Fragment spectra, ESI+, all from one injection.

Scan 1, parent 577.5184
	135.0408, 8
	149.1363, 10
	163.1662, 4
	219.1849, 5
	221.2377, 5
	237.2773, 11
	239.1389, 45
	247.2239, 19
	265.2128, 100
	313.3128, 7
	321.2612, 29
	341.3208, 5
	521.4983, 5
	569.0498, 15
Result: Best ion formula, uncertain: C37H69O4+. Much of the strong signal is not assigned to this ion. It comes off at 4810 s.

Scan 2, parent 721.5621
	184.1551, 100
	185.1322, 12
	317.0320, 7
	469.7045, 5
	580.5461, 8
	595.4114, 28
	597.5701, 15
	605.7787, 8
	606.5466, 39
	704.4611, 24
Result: Best ion formula, uncertain: C42H78N2O5P+. This scan alone may not settle the call. Much of the strong signal is not assigned to this ion. It comes off at 4812 s.

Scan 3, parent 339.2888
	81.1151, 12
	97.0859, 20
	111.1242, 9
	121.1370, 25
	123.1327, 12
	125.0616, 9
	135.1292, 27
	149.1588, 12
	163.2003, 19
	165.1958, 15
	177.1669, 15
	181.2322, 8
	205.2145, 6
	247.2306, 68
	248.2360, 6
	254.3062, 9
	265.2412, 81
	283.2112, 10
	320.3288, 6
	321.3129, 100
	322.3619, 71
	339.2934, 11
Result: The ion is C21H39O3+. This scan alone may not settle the call. Much of the strong signal is not assigned to this ion. It comes off at 4816 s.

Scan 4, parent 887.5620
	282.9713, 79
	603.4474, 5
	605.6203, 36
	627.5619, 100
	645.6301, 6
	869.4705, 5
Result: A weak lead: PI 38:4, C47H83O13P, [M+H]+. This scan alone may not settle the call. Estimated probability 0.68. It comes off at 4822 s.
Annotated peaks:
m/z 603.4474 C33H63O9+
m/z 605.6203 C41H81O2+

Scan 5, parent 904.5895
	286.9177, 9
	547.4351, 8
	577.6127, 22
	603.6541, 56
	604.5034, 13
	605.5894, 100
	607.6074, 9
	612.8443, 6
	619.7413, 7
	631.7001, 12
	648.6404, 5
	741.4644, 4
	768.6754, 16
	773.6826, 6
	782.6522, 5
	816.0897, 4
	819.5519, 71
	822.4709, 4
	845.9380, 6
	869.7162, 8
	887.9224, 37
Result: Best ion formula, uncertain: C47H87NO13P+. It comes off at 4834 s.

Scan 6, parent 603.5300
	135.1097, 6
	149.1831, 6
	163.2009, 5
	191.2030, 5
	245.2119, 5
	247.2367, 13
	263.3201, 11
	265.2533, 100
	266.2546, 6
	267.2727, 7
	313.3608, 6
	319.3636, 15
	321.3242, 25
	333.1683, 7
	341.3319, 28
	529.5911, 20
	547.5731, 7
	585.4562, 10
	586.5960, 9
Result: The ion is C39H71O4+. This scan alone may not settle the call. It comes off at 4842 s.

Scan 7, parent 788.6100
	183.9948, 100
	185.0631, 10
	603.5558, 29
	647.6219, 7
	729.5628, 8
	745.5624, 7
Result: Best ion formula, uncertain: C44H87NO8P+. This scan alone may not settle the call. Estimated probability 0.58. It comes off at 4857 s.

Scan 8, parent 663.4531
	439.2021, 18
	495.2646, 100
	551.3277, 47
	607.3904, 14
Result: [M+H]+ of C42H63O4P; probably Tris(2,4-di-tert-butylphenyl)phosphate, CC(C)(C)c1ccc(OP(=O)(Oc2ccc(C(C)(C)C)cc2C(C)(C)C)Oc2ccc(C(C)(C)C)cc2C(C)(C)C)c(C(C)(C)C)c1 or a near isomer. Estimated probability 0.75. It comes off at 4857 s.
Annotated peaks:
m/z 439.2021 C26H32O4P+
m/z 495.2646 C30H40O4P+
m/z 551.3277 C34H48O4P+
m/z 607.3904 C38H56O4P+ (loss of C4H8)
Structure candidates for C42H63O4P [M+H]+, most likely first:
Tris(2,4-di-tert-butylphenyl)phosphate, CC(C)(C)c1ccc(OP(=O)(Oc2ccc(C(C)(C)C)cc2C(C)(C)C)Oc2ccc(C(C)(C)C)cc2C(C)(C)C)c(C(C)(C)C)c1 (0.43)
tris(3,5-ditert-butylphenyl) phosphate, CC(C)(C)c1cc(OP(=O)(Oc2cc(C(C)(C)C)cc(C(C)(C)C)c2)Oc2cc(C(C)(C)C)cc(C(C)(C)C)c2)cc(C(C)(C)C)c1 (0.04)
other (0.53)

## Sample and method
Organism: Homo sapiens
MS platform: LTQ Orbitrap Velos
Study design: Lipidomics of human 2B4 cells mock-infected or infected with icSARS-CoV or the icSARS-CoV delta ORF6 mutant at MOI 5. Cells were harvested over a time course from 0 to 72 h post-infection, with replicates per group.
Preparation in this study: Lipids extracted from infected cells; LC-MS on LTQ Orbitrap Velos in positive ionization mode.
Sample metadata: treatment: mock infection; material: cells; strain: 2B4; dose: MOI 5; method: lipidomics, positive ionization, LTQ Orbitrap Velos; time: 72 h post-infection
Dataset: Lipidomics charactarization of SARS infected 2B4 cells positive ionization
